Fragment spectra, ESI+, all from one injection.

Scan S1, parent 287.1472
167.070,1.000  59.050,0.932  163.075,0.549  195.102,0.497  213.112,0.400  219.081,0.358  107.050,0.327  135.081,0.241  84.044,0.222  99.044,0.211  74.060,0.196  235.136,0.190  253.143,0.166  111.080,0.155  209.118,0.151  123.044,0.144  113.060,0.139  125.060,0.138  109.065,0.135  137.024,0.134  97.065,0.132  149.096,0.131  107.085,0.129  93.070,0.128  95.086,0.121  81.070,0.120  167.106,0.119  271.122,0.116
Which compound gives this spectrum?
Tentative composition C14H23O6+. Confidence 0.60. Elutes at 131 s.
Annotated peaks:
59.050 C3H7O+
81.070 C6H9+
93.070 C7H9+ (C7H14O6 lost)
95.086 C7H11+ (C7H12O6 lost)
97.065 C6H9O+ (C8H14O5 lost)
99.044 C5H7O2+ (C9H16O4 lost)
107.050 C7H7O+ (C7H16O5 lost)
107.085 C8H11+ (C6H12O6 lost)
109.065 C7H9O+ (C7H14O5 lost)
111.080 C7H11O+ (C7H12O5 lost)
113.060 C6H9O2+ (C8H14O4 lost)
123.044 C7H7O2+ (C7H16O4 lost)
125.060 C7H9O2+ (C7H14O4 lost)
135.081 C9H11O+ (C5H12O5 lost)
137.024 C7H5O3+ (C7H18O3 lost)
149.096 C10H13O+ (C4H10O5 lost)
167.070 C9H11O3+ (C5H12O3 lost)
167.106 C10H15O2+ (C4H8O4 lost)
195.102 C11H15O3+ (C3H8O3 lost)
209.118 C12H17O3+ (C2H6O3 lost)
213.112 C11H17O4+ (C3H6O2 lost)

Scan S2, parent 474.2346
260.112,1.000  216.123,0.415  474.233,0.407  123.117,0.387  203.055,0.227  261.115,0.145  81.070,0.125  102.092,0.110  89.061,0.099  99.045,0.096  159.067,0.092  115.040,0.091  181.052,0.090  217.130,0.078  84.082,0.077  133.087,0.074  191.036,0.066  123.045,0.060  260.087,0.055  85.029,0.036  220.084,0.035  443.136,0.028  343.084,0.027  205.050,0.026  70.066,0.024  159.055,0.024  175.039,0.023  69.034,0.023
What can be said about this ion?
Tentative composition C22H36NO10+. Confidence 0.70. Elutes at 131 s.
Annotated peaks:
81.070 C6H9+
84.082 C5H10N+
89.061 C4H9O2+
99.045 C5H7O2+
102.092 C5H12NO+
115.040 C5H7O3+
123.117 C9H15+
203.055 C8H11O6+
216.123 C10H18NO4+
260.112 C11H18NO6+
474.233 C22H36NO10+ precursor

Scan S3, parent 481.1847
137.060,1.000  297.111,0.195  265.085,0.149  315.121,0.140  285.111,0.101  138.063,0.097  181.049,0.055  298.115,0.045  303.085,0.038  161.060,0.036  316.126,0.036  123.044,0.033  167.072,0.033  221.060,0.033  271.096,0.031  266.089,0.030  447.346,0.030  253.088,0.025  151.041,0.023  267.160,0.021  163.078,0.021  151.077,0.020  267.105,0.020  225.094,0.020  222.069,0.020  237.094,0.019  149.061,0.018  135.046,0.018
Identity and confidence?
Tentative composition C27H29O8+. Confidence 0.86. Elutes at 131 s.
Annotated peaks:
137.060 C8H9O2+
181.049 C9H9O4+
265.085 C17H13O3+
285.111 C17H17O4+ (C10H12O4 lost)
297.111 C18H17O4+ (C9H12O4 lost)
315.121 C18H19O5+ (C9H10O3 lost)

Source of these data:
Sample origin: Homo sapiens
Acquired on: Q Exactive
Preparation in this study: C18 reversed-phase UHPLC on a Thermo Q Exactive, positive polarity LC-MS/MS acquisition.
Material: feces
Method: C18 RP-UHPLC, positive mode, Q Exactive
Study: ONR HumanStudy
Tags: Sleep
